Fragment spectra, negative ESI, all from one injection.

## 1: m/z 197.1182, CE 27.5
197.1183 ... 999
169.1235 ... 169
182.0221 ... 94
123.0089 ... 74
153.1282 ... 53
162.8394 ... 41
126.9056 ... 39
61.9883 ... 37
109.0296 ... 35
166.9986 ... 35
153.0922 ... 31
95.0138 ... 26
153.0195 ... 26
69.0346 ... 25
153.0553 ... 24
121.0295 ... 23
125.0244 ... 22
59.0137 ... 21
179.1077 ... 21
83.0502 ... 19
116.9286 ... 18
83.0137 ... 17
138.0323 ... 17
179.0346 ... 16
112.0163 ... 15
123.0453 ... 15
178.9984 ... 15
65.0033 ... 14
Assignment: Best ion formula, uncertain: C11H17O3-. Confidence 0.81.
Peak formulas, by exact mass: 59.0137 C2H3O2- (loss of C9H14O); 65.0033 C4HO- (loss of C7H16O2); 69.0346 C4H5O- (loss of C7H12O2); 83.0137 C4H3O2- (loss of C7H14O); 83.0502 C5H7O- (loss of C6H10O2); 95.0138 C5H3O2- (loss of C6H14O); 109.0296 C6H5O2- (loss of C5H12O); 123.0453 C7H7O2- (loss of C4H10O); 125.0244 C6H5O3- (loss of C5H12); 153.0553 C8H9O3- (loss of C3H8); 153.0922 C9H13O2- (loss of C2H4O); 153.1282 C10H17O- (loss of CO2); 169.1235 C10H17O2- (loss of CO); 179.1077 C11H15O2- (loss of H2O); 197.1183 precursor

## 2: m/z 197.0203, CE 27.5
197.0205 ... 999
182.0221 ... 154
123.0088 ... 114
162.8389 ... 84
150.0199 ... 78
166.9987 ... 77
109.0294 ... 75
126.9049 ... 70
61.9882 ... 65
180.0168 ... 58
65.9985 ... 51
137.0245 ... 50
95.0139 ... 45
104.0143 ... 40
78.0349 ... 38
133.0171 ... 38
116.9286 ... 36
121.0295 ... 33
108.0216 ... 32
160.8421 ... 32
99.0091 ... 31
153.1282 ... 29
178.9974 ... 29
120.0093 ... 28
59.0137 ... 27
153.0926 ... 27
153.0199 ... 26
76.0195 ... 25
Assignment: Ion formula C7H5N2O5-; adduct and structure open.

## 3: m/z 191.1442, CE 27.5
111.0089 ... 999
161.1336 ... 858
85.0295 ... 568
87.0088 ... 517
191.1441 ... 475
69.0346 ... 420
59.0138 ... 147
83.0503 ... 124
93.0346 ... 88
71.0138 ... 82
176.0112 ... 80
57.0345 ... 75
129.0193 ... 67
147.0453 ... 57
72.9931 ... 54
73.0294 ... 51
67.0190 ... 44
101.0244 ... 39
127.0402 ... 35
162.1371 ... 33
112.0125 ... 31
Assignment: C13H19O-; most likely C13H20O as [M-H]-. No structure assigned.

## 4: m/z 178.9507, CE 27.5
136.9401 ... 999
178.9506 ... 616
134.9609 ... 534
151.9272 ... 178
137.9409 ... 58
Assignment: Reads as inorganic or metal-containing ion. Confidence 0.80.

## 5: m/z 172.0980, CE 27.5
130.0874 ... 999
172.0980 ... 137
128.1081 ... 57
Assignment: [M-H]- of C8H15NO3; a weak lead is N-acetyl-l-leucine, CC(=O)NC(CC(C)C)C(=O)O or something close to it. Likely class: Carboxylic acids and derivatives. Confidence 0.52.
Peak formulas, by exact mass: 128.1081 C7H14NO- (loss of CO2); 130.0874 C6H12NO2- (loss of C2H2O); 172.0980 precursor
Chance of each structure for C8H15NO3 [M-H]-: N-acetyl-l-leucine, CC(=O)NC(CC(C)C)C(=O)O 0.52; N-Acetyl-allo-isoleucine, CCC(C)C(NC(C)=O)C(=O)O 0.19; none of these 0.29

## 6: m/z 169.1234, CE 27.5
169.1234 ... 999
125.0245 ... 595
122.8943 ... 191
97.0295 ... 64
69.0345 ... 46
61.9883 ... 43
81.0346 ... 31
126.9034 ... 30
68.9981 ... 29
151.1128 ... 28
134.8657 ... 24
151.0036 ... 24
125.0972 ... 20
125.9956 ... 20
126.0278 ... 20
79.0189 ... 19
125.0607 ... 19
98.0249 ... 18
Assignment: Ion formula C10H17O2-; adduct and structure open.

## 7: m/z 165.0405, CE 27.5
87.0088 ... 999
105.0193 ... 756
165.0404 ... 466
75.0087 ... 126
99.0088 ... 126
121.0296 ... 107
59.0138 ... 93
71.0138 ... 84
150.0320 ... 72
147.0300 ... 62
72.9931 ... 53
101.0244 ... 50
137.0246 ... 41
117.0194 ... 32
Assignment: Best ion formula, uncertain: C5H9O6-. The call may need more than this one scan. Confidence 0.72.
Peak formulas, by exact mass: 59.0138 C2H3O2- (loss of C3H6O4); 71.0138 C3H3O2- (loss of C2H6O4); 72.9931 C2HO3- (loss of C3H8O3); 75.0087 C2H3O3- (loss of C3H6O3); 87.0088 C3H3O3- (loss of C2H6O3); 99.0088 C4H3O3- (loss of CH6O3); 101.0244 C4H5O3- (loss of CH2O2 + H2O); 105.0193 C3H5O4- (loss of C2H4O2); 147.0300 C5H7O5- (loss of H2O); 165.0404 precursor

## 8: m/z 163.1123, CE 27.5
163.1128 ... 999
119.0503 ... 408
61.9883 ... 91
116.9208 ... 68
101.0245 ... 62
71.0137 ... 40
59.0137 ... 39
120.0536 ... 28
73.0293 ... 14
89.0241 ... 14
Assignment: Best ion formula, uncertain: C11H15O-. Confidence 0.83.
Peak formulas, by exact mass: 119.0503 C8H7O- (loss of C3H8); 163.1128 precursor

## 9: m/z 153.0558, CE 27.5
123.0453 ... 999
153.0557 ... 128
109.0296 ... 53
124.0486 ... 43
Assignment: Tentatively Hydroxytyrosol, OCCc1ccc(O)c(O)c1 (C8H10O3, [M-H]-). Likely class: Phenols. Confidence 0.68.
Peak formulas, by exact mass: 109.0296 C6H5O2- (loss of C2H4O); 123.0453 C7H7O2- (loss of CH2O); 153.0557 precursor
Chance of each structure for C8H10O3 [M-H]-: Hydroxytyrosol, OCCc1ccc(O)c(O)c1 0.68; 5-hydroxy-2-oxabicyclo[3.3.1]non-7-en-6-one, O=C1C=CC2CC1(O)CCO2 0.06; 4-hydroxy-4-(2-hydroxyethyl)cyclohexa-2,5-dien-1-one, O=C1C=CC(O)(CCO)C=C1 0.04; none of these 0.22

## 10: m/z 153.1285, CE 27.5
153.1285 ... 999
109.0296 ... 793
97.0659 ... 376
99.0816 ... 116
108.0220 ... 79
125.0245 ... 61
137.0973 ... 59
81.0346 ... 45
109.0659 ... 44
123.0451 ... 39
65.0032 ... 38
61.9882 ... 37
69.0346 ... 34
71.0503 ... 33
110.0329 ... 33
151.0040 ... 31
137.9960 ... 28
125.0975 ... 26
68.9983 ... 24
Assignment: C10H17O-; most likely C10H18O as [M-H]-. No structure assigned.

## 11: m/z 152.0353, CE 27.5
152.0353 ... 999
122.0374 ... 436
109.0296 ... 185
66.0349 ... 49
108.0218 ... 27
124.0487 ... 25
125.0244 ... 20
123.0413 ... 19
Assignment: Ion formula C7H6NO3-; adduct and structure open.

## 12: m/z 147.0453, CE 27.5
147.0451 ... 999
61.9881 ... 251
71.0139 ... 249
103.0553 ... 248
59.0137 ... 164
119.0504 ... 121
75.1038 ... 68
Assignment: Ion formula C9H7O2-; adduct and structure open. Confidence 1.00.
Peak formulas, by exact mass: 59.0137 C2H3O2- (loss of C7H4); 71.0139 C3H3O2- (loss of C6H4); 103.0553 C8H7- (loss of CO2); 119.0504 C8H7O- (loss of CO); 147.0451 precursor

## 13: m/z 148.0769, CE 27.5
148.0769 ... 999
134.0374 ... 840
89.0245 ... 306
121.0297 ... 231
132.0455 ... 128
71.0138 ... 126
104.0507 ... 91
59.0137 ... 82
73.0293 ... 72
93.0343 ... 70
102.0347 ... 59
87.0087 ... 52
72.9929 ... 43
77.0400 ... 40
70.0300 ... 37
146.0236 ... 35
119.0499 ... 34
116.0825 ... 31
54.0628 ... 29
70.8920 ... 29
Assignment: Best ion formula, uncertain: C9H10NO-. Some main peaks are unassigned, so the spectrum may be mixed.

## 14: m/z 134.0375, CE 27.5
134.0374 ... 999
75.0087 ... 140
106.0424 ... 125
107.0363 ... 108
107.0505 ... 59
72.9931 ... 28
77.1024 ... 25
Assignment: Losses from the precursor: CO to 106.0424. No formula scored well. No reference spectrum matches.

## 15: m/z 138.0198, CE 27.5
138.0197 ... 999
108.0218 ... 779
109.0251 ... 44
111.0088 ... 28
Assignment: Candidate ion formulas, none certain: C6H4NO3- 0.87. The first would be C6H5NO3 as [M-H]-. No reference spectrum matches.

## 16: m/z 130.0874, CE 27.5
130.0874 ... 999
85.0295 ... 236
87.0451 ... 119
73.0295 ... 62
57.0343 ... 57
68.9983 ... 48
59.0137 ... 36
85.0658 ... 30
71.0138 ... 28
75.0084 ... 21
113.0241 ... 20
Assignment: Best ion formula, uncertain: C6H12NO2-. The call may need more than this one scan. Confidence 0.80.
Peak formulas, by exact mass: 57.0343 C3H5O- (loss of C3H7NO); 59.0137 C2H3O2- (loss of C4H9N); 68.9983 C3HO2- (loss of C3H11N); 71.0138 C3H3O2- (loss of C3H9N); 73.0295 C3H5O2- (loss of C3H7N); 85.0295 C4H5O2- (loss of C2H7N); 85.0658 C5H9O- (loss of CH3NO); 87.0451 C4H7O2- (loss of C2H5N); 130.0874 precursor

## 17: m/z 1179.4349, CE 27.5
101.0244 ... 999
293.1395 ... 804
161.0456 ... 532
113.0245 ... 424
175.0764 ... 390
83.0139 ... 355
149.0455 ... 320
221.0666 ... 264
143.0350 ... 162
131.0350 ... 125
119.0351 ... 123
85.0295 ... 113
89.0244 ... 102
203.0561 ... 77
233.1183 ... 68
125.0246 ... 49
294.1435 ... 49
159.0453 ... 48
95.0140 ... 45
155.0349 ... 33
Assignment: Best ion formula, uncertain: C52H75O30-. Confidence 0.57.
Peak formulas, by exact mass: 83.0139 C4H3O2-; 85.0295 C4H5O2-; 89.0244 C3H5O3-; 95.0140 C5H3O2-; 101.0244 C4H5O3-; 113.0245 C5H5O3-; 119.0351 C4H7O4-; 125.0246 C6H5O3-; 131.0350 C5H7O4-; 143.0350 C6H7O4-; 149.0455 C5H9O5-; 159.0453 C10H7O2-; 161.0456 C6H9O5-; 175.0764 C11H11O2-; 203.0561 C8H11O6-; 221.0666 C8H13O7-; 233.1183 C14H17O3-; 293.1395 C16H21O5-

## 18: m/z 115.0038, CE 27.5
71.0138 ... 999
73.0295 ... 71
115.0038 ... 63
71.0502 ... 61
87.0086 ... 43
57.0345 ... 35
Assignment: Likely Fumaric acid, O=C(O)C=CC(=O)O (C4H4O4, [M-H]-). Confidence 0.80.
Peak formulas, by exact mass: 71.0138 C3H3O2- (loss of CO2); 87.0086 C3H3O3- (loss of CO); 115.0038 precursor
Chance of each structure for C4H4O4 [M-H]-: Fumaric acid, O=C(O)C=CC(=O)O 0.80; none of these 0.20

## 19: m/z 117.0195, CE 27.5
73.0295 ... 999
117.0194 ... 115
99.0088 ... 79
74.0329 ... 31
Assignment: Likely Succinic acid, O=C(O)CCC(=O)O (C4H6O4, [M-H]-). Confidence 0.88.
Peak formulas, by exact mass: 73.0295 C3H5O2- (loss of CO2); 99.0088 C4H3O3- (loss of H2O); 117.0194 precursor
Chance of each structure for C4H6O4 [M-H]-: Succinic acid, O=C(O)CCC(=O)O 0.88; none of these 0.12

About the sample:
Species named by the depositors: Euonymus alatus
MS platform: Q Exactive
Study: Reference metabolome of Euonymus alatus, several tissues, redundant spectra removed
